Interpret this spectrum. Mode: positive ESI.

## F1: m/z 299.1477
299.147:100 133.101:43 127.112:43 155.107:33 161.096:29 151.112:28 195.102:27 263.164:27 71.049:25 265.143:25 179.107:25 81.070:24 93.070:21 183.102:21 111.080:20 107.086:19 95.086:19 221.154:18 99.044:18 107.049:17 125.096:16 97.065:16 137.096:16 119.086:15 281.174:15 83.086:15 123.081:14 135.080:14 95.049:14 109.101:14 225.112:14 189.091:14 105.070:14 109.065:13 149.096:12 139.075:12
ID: Ion C15H23O6+, likely [M+H]+ of C15H22O6; structure open. A better scan would help confirm this. Elutes at 147 s.
Peak assignments: 71.049 C4H7O+; 81.070 C6H9+; 83.086 C6H11+; 93.070 C7H9+; 95.049 C6H7O+; 95.086 C7H11+; 97.065 C6H9O+; 99.044 C5H7O2+; 105.070 C8H9+; 107.049 C7H7O+; 107.086 C8H11+; 109.065 C7H9O+; 109.101 C8H13+; 111.080 C7H11O+; 119.086 C9H11+; 127.112 C8H15O+; 135.080 C9H11O+; 137.096 C9H13O+; 139.075 C8H11O2+; 149.096 C10H13O+; 151.112 C10H15O+; 155.107 C9H15O2+; 161.096 C11H13O+; 179.107 C11H15O2+; 183.102 C10H15O3+; 189.091 C12H13O2+; 195.102 C11H15O3+; 221.154 C14H21O2+ (loss of CH2O4); 225.112 C12H17O4+ (loss of C3H6O2); 299.147 precursor

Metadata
Species: Homo sapiens
Mass spectrometer: Q Exactive
Method: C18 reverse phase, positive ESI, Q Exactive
Material: arm skin swab
Time: day 3
Extract: ethanol-water (9:1)
MassIVE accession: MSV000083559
